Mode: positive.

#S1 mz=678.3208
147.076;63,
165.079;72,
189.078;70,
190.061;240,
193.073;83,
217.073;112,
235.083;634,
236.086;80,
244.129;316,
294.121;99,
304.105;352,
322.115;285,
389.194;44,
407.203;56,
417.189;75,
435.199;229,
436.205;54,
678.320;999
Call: C29H44N9O10+; most likely C29H43N9O10 as [M+H]+. No structure assigned. (p = 0.74). Elutes at 1.3 min.
Assigned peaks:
- 165.079 C9H11NO2+•
- 189.078 C9H9N4O+
- 190.061 C9H8N3O2+
- 193.073 C8H9N4O2+
- 678.320 C29H44N9O10+ (precursor)

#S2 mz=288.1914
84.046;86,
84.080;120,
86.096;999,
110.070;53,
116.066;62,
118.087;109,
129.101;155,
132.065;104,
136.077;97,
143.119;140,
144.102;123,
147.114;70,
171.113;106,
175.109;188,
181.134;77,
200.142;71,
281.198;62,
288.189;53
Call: C13H26N3O4+; most likely C13H25N3O4 as [M+H]+. No structure assigned. A better scan would help confirm this. (p = 0.73). Elutes at 1.1 min.
Assigned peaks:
- 84.080 C5H10N+
- 86.096 C5H12N+
- 118.087 C5H12NO2+
- 132.065 C5H10NO3+
- 136.077 C8H10NO+
- 144.102 C7H14NO2+
- 147.114 C6H15N2O2+
- 171.113 C8H15N2O2+
- 181.134 C10H17N2O+
- 288.189 C13H26N3O4+ (precursor)
Ranked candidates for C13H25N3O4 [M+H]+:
- Leu-Gly-Val, CC(C)CC(N)C(=O)NCC(=O)NC(C(=O)O)C(C)C: 31%
- Gly-Leu-Val, CC(C)CC(NC(=O)CN)C(=O)NC(C(=O)O)C(C)C: 9%
- Gly-Ile-Val, CCC(C)C(NC(=O)CN)C(=O)NC(C(=O)O)C(C)C: 7%
- Ile-Gly-Val, CCC(C)C(N)C(=O)NCC(=O)NC(C(=O)O)C(C)C: 5%
- other: 48%

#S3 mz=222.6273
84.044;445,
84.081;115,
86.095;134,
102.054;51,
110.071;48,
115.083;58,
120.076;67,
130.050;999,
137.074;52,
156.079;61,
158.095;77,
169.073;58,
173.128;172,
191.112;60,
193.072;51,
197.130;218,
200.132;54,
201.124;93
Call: No confident match or formula. Elutes at 1.3 min.

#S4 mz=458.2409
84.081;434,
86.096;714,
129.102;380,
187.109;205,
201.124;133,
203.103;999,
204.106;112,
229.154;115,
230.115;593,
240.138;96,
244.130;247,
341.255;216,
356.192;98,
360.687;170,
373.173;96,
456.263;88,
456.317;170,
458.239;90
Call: Low-mass fragments fit 86.096 C5H12N+, 84.081 C5H10N+. Often a marker: 86.096 (leucine or isoleucine immonium), 84.081 (lysine or pipecolate immonium); isomers are possible. Elutes at 1.2 min.

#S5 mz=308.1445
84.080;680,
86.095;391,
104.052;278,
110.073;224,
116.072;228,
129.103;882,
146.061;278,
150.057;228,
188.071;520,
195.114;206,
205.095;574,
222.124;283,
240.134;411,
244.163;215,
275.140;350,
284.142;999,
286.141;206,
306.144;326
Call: Low-mass fragments fit 116.072 C5H10NO2+, 84.080 C5H10N+. Often a marker: 84.080 (lysine or pipecolate immonium); isomers are possible. Elutes at 1.4 min.

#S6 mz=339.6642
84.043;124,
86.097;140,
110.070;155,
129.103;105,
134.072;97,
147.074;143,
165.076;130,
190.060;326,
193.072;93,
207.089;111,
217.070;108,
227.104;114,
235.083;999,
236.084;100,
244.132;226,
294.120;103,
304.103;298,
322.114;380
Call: Low-mass fragments fit 129.103 C6H13N2O+, 86.097 C5H12N+. Elutes at 1.4 min.

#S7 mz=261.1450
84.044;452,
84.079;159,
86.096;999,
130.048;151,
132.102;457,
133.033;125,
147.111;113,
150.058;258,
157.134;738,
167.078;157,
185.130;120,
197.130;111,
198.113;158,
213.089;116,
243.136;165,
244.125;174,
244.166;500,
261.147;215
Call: C11H21N2O5+; most likely C11H20N2O5 as [M+H]+. No structure assigned. Likely class: Carboxylic acids and derivatives. A better scan would help confirm this. (p = 0.92). Elutes at 1.1 min.
Assigned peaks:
- 84.044 C4H6NO+
- 86.096 C5H12N+
- 132.102 C6H14NO2+
- 157.134 C8H17N2O+
- 197.130 C10H17N2O2+
- 198.113 C10H16NO3+
- 261.147 C11H21N2O5+ (precursor)
Ranked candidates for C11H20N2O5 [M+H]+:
- gamma-Glutamylleucine, CC(C)CC(NC(=O)CCC(N)C(=O)O)C(=O)O: 24%
- gamma-Glu-Ile, CCC(C)C(NC(=O)CCC(N)C(=O)O)C(=O)O: 11%
- other: 65%

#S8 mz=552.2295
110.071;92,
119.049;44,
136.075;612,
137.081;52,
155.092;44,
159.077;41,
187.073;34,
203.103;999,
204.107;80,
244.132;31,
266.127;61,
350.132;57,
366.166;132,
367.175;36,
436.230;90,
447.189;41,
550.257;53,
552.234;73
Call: [M+H]+ of C24H33N5O10; a weak lead is CC(NC(=O)C(N)CC(=O)O)C(=O)NC(Cc1ccc(O)cc1)C(=O)N1CCCC1C(=O)NC(CO)C(=O)O or something close to it. Likely class: Polypeptides. (p = 0.52). Elutes at 1.1 min.
Assigned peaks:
- 110.071 C5H8N3+
- 119.049 C8H7O+
- 136.075 C8H10NO+
- 155.092 C6H11N4O+
- 159.077 C6H11N2O3+
- 203.103 C8H15N2O4+
- 266.127 C16H16N3O+
- 366.166 C17H24N3O6+
- 447.189 C21H27N4O7+
- 552.234 C24H34N5O10+ (precursor)
Ranked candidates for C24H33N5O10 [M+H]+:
- CC(NC(=O)C(N)CC(=O)O)C(=O)NC(Cc1ccc(O)cc1)C(=O)N1CCCC1C(=O)NC(CO)C(=O)O: 52%
- other: 48%

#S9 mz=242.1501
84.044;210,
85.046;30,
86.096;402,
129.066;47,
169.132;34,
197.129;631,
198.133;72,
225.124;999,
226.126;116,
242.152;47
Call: [M+H]+ of C11H19N3O3; a weak lead is CC(C)CC1NC(=O)C(CCC(N)=O)NC1=O or something close to it. Likely class: Carboxylic acids and derivatives. (p = 0.63). Elutes at 1.2 min.
Assigned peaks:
- 84.044 C4H6NO+
- 86.096 C5H12N+
- 129.066 C5H9N2O2+
- 197.129 C10H17N2O2+
- 225.124 C11H17N2O3+
- 242.152 C11H20N3O3+ (precursor)
Ranked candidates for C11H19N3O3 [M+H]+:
- CC(C)CC1NC(=O)C(CCC(N)=O)NC1=O: 63%
- 3-(5-butan-2-yl-3,6-dioxopiperazin-2-yl)propanamide, CCC(C)C1NC(=O)C(CCC(N)=O)NC1=O (in silico): 3%
- other: 34%

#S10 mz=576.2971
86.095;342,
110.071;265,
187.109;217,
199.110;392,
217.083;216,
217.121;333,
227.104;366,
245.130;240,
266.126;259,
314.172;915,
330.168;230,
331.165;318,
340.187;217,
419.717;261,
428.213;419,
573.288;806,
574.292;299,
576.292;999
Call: Low-mass fragments fit 86.095 C5H12N+. Often a marker: 86.095 (leucine or isoleucine immonium); isomers are possible. Elutes at 1.6 min.

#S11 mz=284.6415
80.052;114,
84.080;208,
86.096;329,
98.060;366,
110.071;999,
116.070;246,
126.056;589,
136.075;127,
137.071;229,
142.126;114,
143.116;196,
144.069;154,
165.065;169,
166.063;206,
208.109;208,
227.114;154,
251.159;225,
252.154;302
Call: Low-mass fragments fit 84.080 C5H10N+. Often a marker: 84.080 (lysine or pipecolate immonium); isomers are possible. Elutes at 1.6 min.

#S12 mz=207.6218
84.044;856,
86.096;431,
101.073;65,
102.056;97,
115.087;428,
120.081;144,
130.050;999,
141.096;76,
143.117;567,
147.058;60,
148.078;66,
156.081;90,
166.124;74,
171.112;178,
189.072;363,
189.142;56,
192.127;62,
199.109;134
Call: Unassigned. Elutes at 1.0 min.

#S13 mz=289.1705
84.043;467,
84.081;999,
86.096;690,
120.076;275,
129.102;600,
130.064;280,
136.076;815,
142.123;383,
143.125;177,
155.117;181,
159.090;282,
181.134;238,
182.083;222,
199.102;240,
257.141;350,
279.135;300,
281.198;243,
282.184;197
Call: Low-mass fragments fit 86.096 C5H12N+, 84.081 C5H10N+. Often a marker: 86.096 (leucine or isoleucine immonium), 84.081 (lysine or pipecolate immonium); isomers are possible. Elutes at 1.4 min.

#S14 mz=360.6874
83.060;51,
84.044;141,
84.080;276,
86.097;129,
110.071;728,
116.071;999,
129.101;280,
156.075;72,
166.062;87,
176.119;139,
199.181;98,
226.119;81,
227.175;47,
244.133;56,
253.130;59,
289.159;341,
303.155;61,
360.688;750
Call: Low-mass fragments fit 116.071 C5H10NO2+, 86.097 C5H12N+, 84.080 C5H10N+, 84.044 C4H6NO+, 83.060 C4H7N2+. Often a marker: 84.080 (lysine or pipecolate immonium); isomers are possible. Elutes at 1.1 min.

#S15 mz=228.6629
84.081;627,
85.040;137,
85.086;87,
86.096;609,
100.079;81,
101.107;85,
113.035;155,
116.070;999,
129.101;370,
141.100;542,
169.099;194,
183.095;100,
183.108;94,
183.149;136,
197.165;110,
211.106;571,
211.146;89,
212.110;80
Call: Unknown. Elutes at 1.2 min.

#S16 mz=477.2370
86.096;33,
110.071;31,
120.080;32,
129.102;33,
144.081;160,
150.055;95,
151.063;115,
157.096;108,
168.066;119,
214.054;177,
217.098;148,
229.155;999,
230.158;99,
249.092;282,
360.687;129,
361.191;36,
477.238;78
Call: C20H37N4O7S+; most likely C20H36N4O7S as [M+H]+. No structure assigned. A better scan would help confirm this. (p = 0.83). Elutes at 1.5 min.
Assigned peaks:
- 144.081 C10H10N+
- 150.055 C8H8NO2+
- 151.063 C8H9NO2+•
- 157.096 C7H13N2O2+
- 168.066 C8H10NO3+
- 214.054 C9H12NO3S+
- 217.098 C12H13N2O2+
- 229.155 C11H21N2O3+
- 477.238 C20H37N4O7S+ (precursor)
Ranked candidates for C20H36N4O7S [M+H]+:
- CCC(C)C(NC(=O)C1CCCN1C(=O)C(CCS(C)=O)NC(=O)C(N)C(C)O)C(=O)O (in silico): 7%
- CC(C)CC(NC(=O)C1CCCN1C(=O)C(CCS(C)=O)NC(=O)C(N)C(C)O)C(=O)O (in silico): 3%
- other: 90%

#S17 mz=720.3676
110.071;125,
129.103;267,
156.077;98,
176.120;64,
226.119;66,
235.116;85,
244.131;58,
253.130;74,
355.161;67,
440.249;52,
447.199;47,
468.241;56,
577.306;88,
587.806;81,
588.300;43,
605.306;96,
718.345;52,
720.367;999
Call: C32H50N9O10+; most likely C32H49N9O10 as [M+H]+. No structure assigned. A better scan would help confirm this. (p = 0.79). Elutes at 1.5 min.
Assigned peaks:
- 110.071 C5H8N3+
- 129.103 C6H13N2O+
- 156.077 C6H10N3O2+
- 176.120 C12H16O+•
- 226.119 C10H16N3O3+
- 253.130 C11H17N4O3+
- 720.367 C32H50N9O10+ (precursor)

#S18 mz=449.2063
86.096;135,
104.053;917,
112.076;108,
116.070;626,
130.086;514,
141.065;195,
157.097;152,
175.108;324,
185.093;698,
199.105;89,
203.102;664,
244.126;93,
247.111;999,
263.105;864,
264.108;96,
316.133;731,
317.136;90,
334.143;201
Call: Likely CSCCC(NC(=O)C(NC(=O)C(N)C(C)O)C(C)O)C(=O)N1CCCC1C(=O)O or a close isomer (C18H32N4O7S, [M+H]+). Likely class: Carboxylic acids and derivatives. (p = 0.76). Elutes at 1.4 min.
Assigned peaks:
- 86.096 C5H12N+
- 104.053 C4H10NS+
- 112.076 C6H10NO+
- 130.086 C6H12NO2+
- 141.065 C6H9N2O2+
- 157.097 C7H13N2O2+
- 175.108 C7H15N2O3+
- 185.093 C8H13N2O3+
- 199.105 C4H15N4O5+
- 203.102 C8H15N2O4+
- 247.111 C10H19N2O3S+
- 263.105 C10H19N2O4S+
- 316.133 C13H22N3O4S+
- 334.143 C13H24N3O5S+
Ranked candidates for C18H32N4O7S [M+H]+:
- CSCCC(NC(=O)C(NC(=O)C(N)C(C)O)C(C)O)C(=O)N1CCCC1C(=O)O: 76%
- other: 24%

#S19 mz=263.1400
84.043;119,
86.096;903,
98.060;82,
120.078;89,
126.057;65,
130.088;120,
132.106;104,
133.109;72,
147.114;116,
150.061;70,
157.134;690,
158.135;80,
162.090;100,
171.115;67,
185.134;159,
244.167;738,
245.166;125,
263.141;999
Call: Low-mass fragments fit 157.134 C8H17N2O+, 86.096 C5H12N+. Often a marker: 86.096 (leucine or isoleucine immonium); isomers are possible. Elutes at 1.0 min.

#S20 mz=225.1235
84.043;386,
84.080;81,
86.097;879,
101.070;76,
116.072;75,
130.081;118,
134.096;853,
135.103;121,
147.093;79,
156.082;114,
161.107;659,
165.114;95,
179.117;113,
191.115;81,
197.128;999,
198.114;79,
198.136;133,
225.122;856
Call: C11H17N2O3+; most likely C11H16N2O3 as [M+H]+. No structure assigned. Likely class: Carboxylic acids and derivatives. (p = 0.76). Elutes at 1.2 min.
Assigned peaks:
- 84.080 C5H10N+
- 86.097 C5H12N+
- 101.070 C4H9N2O+
- 134.096 C9H12N+
- 147.093 C9H11N2+
- 161.107 C10H13N2+
- 197.128 C10H17N2O2+
- 225.122 C11H17N2O3+ (precursor)

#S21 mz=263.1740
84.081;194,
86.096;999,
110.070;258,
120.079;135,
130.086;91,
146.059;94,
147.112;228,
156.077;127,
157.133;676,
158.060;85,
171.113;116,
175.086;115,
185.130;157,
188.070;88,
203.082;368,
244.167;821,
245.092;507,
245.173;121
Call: Low-mass fragments fit 147.112 C6H15N2O2+, 86.096 C5H12N+, 84.081 C5H10N+. Often a marker: 86.096 (leucine or isoleucine immonium), 84.081 (lysine or pipecolate immonium); isomers are possible. Elutes at 1.2 min.

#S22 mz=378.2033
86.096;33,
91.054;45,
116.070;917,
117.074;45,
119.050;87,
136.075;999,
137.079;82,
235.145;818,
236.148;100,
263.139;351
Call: Likely Tyr-Val-Pro, CC(C)C(NC(=O)C(N)Cc1ccc(O)cc1)C(=O)N1CCCC1C(=O)O or a close isomer (C19H27N3O5, [M+H]+). Likely class: Carboxylic acids and derivatives. (p = 0.70). Elutes at 1.3 min.
Assigned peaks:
- 91.054 C7H7+
- 116.070 C5H10NO2+
- 119.050 C8H7O+
- 136.075 C8H10NO+
- 235.145 C13H19N2O2+
- 263.139 C14H19N2O3+
Ranked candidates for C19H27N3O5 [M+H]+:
- Tyr-Val-Pro, CC(C)C(NC(=O)C(N)Cc1ccc(O)cc1)C(=O)N1CCCC1C(=O)O: 70%
- Val-Tyr-Pro, CC(C)C(N)C(=O)NC(Cc1ccc(O)cc1)C(=O)N1CCCC1C(=O)O: 12%
- other: 18%

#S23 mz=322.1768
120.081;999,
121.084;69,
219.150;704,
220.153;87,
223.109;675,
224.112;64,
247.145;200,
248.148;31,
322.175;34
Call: Likely Val-Phe-Gly, CC(C)C(N)C(=O)NC(Cc1ccccc1)C(=O)NCC(=O)O or a close isomer (C16H23N3O4, [M+H]+). Likely class: Polypeptides. (p = 0.79). Elutes at 1.1 min.
Assigned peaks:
- 120.081 C8H10N+
- 219.150 C13H19N2O+
- 223.109 C11H15N2O3+
- 247.145 C14H19N2O2+
- 322.175 C16H24N3O4+ (precursor)
Ranked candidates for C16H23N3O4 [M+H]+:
- Val-Phe-Gly, CC(C)C(N)C(=O)NC(Cc1ccccc1)C(=O)NCC(=O)O: 79%
- other: 21%

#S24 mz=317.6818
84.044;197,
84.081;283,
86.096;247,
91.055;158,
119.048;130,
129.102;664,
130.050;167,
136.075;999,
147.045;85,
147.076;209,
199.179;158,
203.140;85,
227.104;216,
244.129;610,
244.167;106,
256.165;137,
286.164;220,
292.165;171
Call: Low-mass fragments fit 91.055 C7H7+, 86.096 C5H12N+, 84.081 C5H10N+. Often a marker: 91.055 (benzyl or tropylium), 86.096 (leucine or isoleucine immonium), 84.081 (lysine or pipecolate immonium); isomers are possible. Elutes at 1.2 min.

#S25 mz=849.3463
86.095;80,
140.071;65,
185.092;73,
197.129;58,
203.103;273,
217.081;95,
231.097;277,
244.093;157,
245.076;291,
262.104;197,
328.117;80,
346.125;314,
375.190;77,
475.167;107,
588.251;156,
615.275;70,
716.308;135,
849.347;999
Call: C33H53N8O18+; most likely C33H52N8O18 as [M+H]+. No structure assigned. Likely class: Carboxylic acids and derivatives. (p = 0.80). Elutes at 1.5 min.
Assigned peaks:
- 140.071 C7H10NO2+
- 185.092 C8H13N2O3+
- 197.129 C10H17N2O2+
- 203.103 C8H15N2O4+
- 231.097 C9H15N2O5+
- 849.347 C33H53N8O18+ (precursor)

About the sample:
Organism or sample type: Escherichia coli
Acquired on: maXis 4G
Study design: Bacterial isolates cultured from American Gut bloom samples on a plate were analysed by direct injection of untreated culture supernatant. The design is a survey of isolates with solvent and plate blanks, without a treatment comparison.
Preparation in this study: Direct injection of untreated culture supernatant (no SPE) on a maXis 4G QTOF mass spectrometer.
Material: culture supernatant
Extract: untreated, no SPE
Setting: American Gut bloom isolates
Method: direct injection, maXis 4G
Dataset: AMG Bloom Attack untreated supernatant
MassIVE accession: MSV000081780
